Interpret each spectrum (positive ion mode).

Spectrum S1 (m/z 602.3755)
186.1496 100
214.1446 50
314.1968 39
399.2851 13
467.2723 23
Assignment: Formula: undetermined. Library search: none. Retention 346 s.

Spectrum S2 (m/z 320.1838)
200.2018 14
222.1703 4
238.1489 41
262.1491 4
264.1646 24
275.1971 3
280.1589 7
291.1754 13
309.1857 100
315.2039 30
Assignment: Tentative composition C16H27NNaO4+. Another ion of the same compound would help confirm this. Much of the strong signal is not assigned to this ion. Retention 368 s.

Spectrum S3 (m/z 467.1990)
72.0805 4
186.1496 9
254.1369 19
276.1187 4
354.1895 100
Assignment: Formula candidates: C17H31N4O11+, score 0.14. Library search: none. Retention 394 s.

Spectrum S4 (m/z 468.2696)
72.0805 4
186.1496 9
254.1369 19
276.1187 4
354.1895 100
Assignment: Formula candidates: C23H38N3O7+, score 0.12. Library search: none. Retention 395 s.

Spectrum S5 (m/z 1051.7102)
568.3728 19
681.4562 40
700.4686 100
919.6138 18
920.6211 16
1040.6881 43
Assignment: Tentative composition C54H96N7O13+. The selected precursor is its M+1 isotope peak. Confidence 0.71. Retention 481 s.

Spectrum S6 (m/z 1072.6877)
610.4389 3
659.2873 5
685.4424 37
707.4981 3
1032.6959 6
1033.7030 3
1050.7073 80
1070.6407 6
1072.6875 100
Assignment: Ion formula C54H95N7NaO13+; adduct and structure open. Another ion of the same compound would help confirm this. Retention 555 s.

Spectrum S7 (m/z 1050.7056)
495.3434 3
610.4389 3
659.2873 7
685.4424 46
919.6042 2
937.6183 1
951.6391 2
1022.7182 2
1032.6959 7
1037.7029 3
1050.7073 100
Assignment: Tentatively CCC(C)CCCCCCCCCC1CC(=O)NC(CC(=O)O)C(=O)NC(CC(C)C)C(=O)NC(CC(C)C)C(=O)NC(C(C)C)C(=O)NC(CCC(=O)O)C(=O)NC(CC(C)C)C(=O)NC(CC(C)C)C(=O)O1 or a related isomer (C54H95N7O13, [M+H]+). Class: Peptidomimetics. Confidence 0.50. Retention 555 s.
Peaks: m/z 1050.7073 C54H96N7O13+ precursor; m/z 1032.6959 C54H94N7O12+; m/z 951.6391 C49H87N6O12+; m/z 685.4424 C39H61N2O8+; m/z 659.2873 C27H43N6O13+; m/z 610.4389 C28H60N5O9+

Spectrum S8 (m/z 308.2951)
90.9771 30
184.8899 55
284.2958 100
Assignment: Tentative composition C20H38NO+. Retention 578 s.

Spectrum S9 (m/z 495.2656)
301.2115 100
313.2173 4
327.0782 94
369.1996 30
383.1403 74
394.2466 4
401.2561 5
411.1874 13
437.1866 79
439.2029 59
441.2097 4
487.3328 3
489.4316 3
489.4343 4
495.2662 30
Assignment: C30H40O4P+; most likely C30H39O4P as [M+H]+. No structure assigned. Confidence 0.71. Retention 594 s.
Candidates for C30H39O4P [M+H]+, with the chance of each: tris(4-tert-butylphenyl) phosphate, CC(C)(C)c1ccc(OP(=O)(Oc2ccc(C(C)(C)C)cc2)Oc2ccc(C(C)(C)C)cc2)cc1 0.38; Tris(tert-butylphenyl) phosphate, CC(C)(C)c1ccccc1OP(=O)(Oc1ccccc1C(C)(C)C)Oc1ccccc1C(C)(C)C 0.31; not listed 0.31
Peaks: m/z 495.2662 C30H40O4P+ precursor; m/z 439.2029 C26H32O4P+; m/z 437.1866 C26H30O4P+; m/z 383.1403 C22H24O4P+; m/z 327.0782 C18H16O4P+

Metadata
Organism or sample type: Bacillus
Mass spectrometer: Waters Vion IMS QTof
Preparation in this study: Broth supernatant extracted with ethyl acetate, dried, resuspended in 1:1 acetonitrile:water with 1% formic acid, diluted in methanol, filtered. UPLC BEH C18 reversed phase, low pH, Vion IMS QTof.
Study design: Fermentation broths of 20 Bacillus strains were tested for antibacterial activity against a highly lethal Vibrio strain. Strains fall into two phylogenetic groups (B1 and B2), with B2 showing stronger inhibition. Metabolomics with PCA and OPLS-DA was used to find biomarkers of the active group.
Sample: extract: ethyl acetate; strain: Bacillus phylogenetic group B2; material: fermentation broth supernatant
Title: Metabolomics and Molecular Networking-Guided Screening of Bacillus-Derived Bioactive Compounds Against a Highly Lethal Vibrio Species
